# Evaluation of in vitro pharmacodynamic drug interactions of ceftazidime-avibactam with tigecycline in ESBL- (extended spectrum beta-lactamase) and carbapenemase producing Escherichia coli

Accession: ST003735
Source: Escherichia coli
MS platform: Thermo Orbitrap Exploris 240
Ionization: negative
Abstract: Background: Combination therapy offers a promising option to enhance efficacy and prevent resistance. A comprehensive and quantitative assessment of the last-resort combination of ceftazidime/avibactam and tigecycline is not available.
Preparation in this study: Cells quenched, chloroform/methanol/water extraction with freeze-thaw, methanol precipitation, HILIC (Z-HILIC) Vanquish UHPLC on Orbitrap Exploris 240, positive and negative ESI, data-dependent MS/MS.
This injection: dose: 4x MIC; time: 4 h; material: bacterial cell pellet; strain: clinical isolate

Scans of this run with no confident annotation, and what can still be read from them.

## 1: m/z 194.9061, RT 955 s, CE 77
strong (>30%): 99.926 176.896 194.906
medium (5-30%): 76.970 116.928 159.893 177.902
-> Reads as inorganic or metal-containing ion.

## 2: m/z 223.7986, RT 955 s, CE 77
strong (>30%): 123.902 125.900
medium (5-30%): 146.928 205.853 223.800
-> Reads as inorganic or metal-containing ion.

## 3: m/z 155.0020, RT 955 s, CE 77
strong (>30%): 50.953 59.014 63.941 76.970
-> Ion formula probably C3H7O5S-.
Structure candidates for C3H8O5S [M-H]-, most likely first: methyl 2,2-dihydroxyethanesulfonate, COS(=O)(=O)CC(O)O: 0.10; LLQ, O=S(=O)(O)CC(O)CO: 0.03; other: 0.87

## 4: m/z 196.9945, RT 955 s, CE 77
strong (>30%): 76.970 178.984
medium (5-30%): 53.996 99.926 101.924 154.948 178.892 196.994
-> Reads as inorganic or metal-containing ion.

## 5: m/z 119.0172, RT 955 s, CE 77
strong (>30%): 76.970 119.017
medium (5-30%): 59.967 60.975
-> Ion formula probably C4H7O2S-. Class: Sulfonyls.

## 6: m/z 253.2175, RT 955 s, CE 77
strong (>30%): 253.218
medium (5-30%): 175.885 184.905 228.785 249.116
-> The ion is C16H29O2-. May be an in-source fragment. The spectrum may be mixed.

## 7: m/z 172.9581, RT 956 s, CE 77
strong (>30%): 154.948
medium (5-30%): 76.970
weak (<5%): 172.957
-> Ion formula probably C2H5O5S2-.

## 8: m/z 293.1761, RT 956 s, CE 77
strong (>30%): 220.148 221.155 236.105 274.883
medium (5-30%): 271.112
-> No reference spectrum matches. Tentative formulas, best first: C17H25O4-, score 0.88.
